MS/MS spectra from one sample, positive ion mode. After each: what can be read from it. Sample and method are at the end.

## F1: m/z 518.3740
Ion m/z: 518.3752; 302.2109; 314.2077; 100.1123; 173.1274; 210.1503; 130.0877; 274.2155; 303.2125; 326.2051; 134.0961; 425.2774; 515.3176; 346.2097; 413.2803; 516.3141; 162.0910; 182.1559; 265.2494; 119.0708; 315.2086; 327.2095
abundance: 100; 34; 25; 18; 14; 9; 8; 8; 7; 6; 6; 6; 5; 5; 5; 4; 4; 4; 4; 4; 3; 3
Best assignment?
By mass alone: 134.0961 C9H12N+, 119.0708 C5H11O3+, 100.1123 C6H14N+. No confident formula. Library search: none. Retention 383 s.

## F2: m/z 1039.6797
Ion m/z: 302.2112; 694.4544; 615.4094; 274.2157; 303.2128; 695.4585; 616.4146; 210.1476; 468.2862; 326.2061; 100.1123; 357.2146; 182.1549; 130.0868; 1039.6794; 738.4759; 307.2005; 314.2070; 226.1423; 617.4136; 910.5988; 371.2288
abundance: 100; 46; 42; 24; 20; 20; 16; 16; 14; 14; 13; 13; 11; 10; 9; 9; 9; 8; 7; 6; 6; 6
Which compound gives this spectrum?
By mass alone: 130.0868 C6H12NO2+, 100.1123 C6H14N+. No confident formula. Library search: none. Retention 383 s.

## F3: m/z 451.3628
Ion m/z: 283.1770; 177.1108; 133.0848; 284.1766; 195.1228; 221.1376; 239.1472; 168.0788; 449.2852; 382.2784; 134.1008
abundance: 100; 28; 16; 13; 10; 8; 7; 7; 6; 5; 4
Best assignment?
The ion is C24H51O7+. This ion alone may not settle the call. Retention 385 s.

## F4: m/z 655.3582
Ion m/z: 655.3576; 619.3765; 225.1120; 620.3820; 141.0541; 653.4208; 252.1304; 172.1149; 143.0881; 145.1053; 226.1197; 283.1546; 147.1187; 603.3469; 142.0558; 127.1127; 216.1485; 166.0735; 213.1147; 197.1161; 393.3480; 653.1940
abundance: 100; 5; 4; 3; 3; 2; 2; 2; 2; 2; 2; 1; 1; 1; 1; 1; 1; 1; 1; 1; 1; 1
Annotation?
By mass alone: 127.1127 C8H15O+. No confident formula. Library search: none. Retention 396 s.

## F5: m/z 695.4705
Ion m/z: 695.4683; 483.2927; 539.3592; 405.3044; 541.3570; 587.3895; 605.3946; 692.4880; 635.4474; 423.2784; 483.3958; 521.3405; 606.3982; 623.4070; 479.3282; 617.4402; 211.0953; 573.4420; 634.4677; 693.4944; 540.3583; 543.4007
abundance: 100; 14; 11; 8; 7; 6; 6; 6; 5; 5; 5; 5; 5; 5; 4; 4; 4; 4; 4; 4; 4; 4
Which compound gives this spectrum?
Losses from the precursor: C2H4O2 to 635.4474. No confident formula. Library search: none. Retention 403 s.

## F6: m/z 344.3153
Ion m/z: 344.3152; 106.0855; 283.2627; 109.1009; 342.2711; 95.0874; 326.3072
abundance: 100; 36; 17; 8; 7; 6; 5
ann: precursor; C4H12NO2+; C18H35O2+ (C2H7NO lost); C8H13+; -; -; C20H40NO2+ (H2O lost)
What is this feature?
[M+H]+ of C20H41NO3; probably N,N-bis(2-hydroxyethyl)hexadecanamide, CCCCCCCCCCCCCCCC(=O)N(CCO)CCO or a near isomer. Estimated probability 0.73. Retention 405 s.
Candidates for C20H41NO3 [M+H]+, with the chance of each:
- N,N-bis(2-hydroxyethyl)hexadecanamide, CCCCCCCCCCCCCCCC(=O)N(CCO)CCO (73%)
- other (27%)

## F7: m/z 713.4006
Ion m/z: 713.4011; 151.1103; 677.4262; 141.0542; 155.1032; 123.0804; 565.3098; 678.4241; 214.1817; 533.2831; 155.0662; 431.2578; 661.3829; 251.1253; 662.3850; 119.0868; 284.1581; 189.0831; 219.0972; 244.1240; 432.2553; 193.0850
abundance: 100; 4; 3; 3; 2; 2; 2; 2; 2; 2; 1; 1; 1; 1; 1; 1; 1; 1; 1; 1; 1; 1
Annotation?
Losses from the precursor: HCl to 677.4262. No confident formula. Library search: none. Retention 407 s.

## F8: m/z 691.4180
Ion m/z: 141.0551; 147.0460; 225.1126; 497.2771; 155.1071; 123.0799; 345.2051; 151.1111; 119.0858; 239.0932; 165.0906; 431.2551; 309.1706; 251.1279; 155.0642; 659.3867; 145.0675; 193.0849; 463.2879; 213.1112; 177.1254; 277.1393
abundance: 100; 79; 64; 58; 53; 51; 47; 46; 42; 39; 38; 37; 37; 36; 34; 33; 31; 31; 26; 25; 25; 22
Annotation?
By mass alone: 155.1071 C9H15O2+, 141.0551 C7H9O3+, 119.0858 C9H11+. No confident formula. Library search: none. Retention 407 s.

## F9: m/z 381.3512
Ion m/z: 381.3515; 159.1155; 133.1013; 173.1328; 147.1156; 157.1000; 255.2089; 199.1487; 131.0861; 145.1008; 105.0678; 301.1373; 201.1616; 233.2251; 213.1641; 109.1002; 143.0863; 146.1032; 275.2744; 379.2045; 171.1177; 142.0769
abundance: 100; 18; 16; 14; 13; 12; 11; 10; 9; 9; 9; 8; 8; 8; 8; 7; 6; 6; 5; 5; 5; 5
ann: precursor; -; C10H13+; C13H17+; -; C12H13+; C19H27+ (C9H18 lost); C15H19+ (C13H26 lost); C10H11+; C11H13+; -; -; -; C17H29+ (C11H16 lost); C16H21+ (C12H24 lost); C8H13+; C11H11+; -; C20H35+ (C8H10 lost); -; C13H15+; C11H10+•
Which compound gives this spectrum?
Best ion formula, uncertain: C28H45+. A better scan would help confirm this. Estimated probability 0.80. Retention 415 s.

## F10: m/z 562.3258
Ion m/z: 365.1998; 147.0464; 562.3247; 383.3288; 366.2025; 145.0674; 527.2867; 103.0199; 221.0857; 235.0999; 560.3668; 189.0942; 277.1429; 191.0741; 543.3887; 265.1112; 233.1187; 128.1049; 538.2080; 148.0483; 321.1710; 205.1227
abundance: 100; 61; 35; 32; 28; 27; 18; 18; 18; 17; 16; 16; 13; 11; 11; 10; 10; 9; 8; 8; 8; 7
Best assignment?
Losses from the precursor: H2O + NH3 to 527.2867. No confident formula. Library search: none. Retention 415 s.

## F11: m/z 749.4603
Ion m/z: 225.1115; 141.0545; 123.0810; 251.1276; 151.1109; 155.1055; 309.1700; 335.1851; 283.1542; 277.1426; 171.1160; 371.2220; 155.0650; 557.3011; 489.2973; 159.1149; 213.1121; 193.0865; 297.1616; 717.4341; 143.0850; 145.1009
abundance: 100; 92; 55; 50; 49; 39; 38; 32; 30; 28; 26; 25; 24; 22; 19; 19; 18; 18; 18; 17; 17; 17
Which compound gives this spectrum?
Losses from the precursor: CH4O to 717.4341. By mass alone: 145.1009 C11H13+, 143.0850 C11H11+, 123.0810 C8H11O+. Candidate ion formulas, none certain: C40H65N2O11+ (92% of fragment height). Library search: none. Retention 419 s.

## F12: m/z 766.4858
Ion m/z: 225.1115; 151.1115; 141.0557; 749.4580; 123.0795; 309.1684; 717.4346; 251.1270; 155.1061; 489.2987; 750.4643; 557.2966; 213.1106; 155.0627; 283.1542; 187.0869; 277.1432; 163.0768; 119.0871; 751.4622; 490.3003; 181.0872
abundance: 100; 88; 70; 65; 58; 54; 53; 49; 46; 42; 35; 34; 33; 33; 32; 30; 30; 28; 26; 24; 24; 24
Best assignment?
Losses from the precursor: NH3 to 749.4580. No confident formula. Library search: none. Retention 419 s.

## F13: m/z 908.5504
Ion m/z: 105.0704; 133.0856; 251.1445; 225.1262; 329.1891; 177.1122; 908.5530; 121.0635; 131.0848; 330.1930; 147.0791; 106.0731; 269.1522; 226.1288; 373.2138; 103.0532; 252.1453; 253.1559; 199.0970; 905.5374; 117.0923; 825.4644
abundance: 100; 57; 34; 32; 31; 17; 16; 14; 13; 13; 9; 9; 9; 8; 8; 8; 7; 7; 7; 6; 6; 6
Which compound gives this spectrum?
By mass alone: 131.0848 C10H11+, 105.0704 C8H9+. No confident formula. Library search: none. Retention 428 s.

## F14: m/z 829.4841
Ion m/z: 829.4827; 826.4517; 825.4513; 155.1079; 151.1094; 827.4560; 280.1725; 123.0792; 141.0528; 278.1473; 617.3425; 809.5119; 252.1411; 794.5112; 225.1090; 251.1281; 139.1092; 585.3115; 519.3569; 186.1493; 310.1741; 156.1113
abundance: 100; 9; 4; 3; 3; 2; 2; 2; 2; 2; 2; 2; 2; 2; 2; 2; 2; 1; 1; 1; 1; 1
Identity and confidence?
No confident formula. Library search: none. Retention 429 s.

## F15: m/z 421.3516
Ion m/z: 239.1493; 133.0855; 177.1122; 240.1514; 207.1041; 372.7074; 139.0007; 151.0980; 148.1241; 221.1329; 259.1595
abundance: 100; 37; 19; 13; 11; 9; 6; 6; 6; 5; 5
ann: C10H23O6+ (C13H26 lost); -; -; -; -; -; -; -; -; -; -
Which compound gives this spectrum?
Likely formula C23H48O6 ([M+H]+, ion C23H49O6+). Estimated probability 0.88. Retention 430 s.
Candidates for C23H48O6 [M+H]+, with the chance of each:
- CCCCCCCCCCCC(C)OCCOCCOCCOCCOCCO (in silico) (8%)
- 2-[2-[2-[2-(2-tridecoxyethoxy)ethoxy]ethoxy]ethoxy]ethanol, CCCCCCCCCCCCCOCCOCCOCCOCCOCCO (7%)
- CCCCCCCCCC(CCC)OCCOCCOCCOCCOCCO (4%)
- other (81%)

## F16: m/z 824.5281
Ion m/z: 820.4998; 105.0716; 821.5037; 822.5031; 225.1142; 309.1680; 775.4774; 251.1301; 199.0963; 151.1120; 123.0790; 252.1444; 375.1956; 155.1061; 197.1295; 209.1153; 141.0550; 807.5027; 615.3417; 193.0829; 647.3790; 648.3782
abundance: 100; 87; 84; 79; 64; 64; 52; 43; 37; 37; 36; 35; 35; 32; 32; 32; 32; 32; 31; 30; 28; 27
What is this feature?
Losses from the precursor: NH3 to 807.5027. By mass alone: 141.0550 C7H9O3+. No confident formula. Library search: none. Retention 430 s.

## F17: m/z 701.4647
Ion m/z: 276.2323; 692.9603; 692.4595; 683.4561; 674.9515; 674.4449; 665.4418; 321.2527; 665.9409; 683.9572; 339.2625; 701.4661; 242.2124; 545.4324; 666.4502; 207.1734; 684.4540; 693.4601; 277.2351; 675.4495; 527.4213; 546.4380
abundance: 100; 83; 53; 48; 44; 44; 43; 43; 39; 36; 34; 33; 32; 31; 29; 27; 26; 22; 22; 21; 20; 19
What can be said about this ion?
Losses from the precursor: H2O to 683.4561, 2 H2O to 665.4418. No confident formula. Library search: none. Retention 434 s.

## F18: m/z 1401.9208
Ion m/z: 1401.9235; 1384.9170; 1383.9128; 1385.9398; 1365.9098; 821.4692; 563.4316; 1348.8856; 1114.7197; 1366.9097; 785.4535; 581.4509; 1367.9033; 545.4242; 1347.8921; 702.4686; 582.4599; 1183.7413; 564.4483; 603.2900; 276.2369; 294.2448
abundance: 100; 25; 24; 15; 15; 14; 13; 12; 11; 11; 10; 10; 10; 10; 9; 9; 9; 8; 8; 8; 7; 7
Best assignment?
Losses from the precursor: H2O to 1383.9128, 3 H2O to 1347.8921. No confident formula. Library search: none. Retention 435 s.

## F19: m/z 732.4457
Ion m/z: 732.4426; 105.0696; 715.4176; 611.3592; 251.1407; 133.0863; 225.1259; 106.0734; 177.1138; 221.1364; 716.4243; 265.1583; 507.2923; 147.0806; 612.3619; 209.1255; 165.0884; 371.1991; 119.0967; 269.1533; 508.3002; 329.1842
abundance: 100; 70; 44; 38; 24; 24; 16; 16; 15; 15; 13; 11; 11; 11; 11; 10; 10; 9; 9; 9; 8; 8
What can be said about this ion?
Losses from the precursor: NH3 to 715.4176. By mass alone: 133.0863 C6H13O3+, 105.0696 C8H9+. No confident formula. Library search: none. Retention 436 s.

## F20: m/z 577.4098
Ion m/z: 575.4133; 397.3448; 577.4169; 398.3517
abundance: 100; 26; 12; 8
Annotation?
Best ion formula, uncertain: C34H57O7+. A better scan would help confirm this. Much of the strong signal is not assigned to this ion. Retention 438 s.

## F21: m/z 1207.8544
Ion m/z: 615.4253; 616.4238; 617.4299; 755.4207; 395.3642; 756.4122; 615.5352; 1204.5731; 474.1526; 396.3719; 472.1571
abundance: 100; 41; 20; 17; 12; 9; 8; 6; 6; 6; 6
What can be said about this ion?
Best ion formula, uncertain: C70H120NaO14+. Much of the strong signal is not assigned to this ion. Retention 444 s.

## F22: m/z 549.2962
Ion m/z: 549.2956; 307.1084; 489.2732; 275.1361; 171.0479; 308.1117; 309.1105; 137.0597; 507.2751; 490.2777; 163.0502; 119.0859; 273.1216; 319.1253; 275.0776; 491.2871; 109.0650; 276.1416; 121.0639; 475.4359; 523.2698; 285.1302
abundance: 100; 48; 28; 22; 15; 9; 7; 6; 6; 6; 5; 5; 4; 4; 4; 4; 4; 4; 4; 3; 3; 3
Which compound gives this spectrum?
Losses from the precursor: C2H4O2 to 489.2732. By mass alone: 119.0859 C9H11+. No confident formula. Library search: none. Retention 445 s.

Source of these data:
Organism: Cyanobacteria
Mass spectrometer: maXis
Project: Cyanobacteria Plate 32 33 34
MassIVE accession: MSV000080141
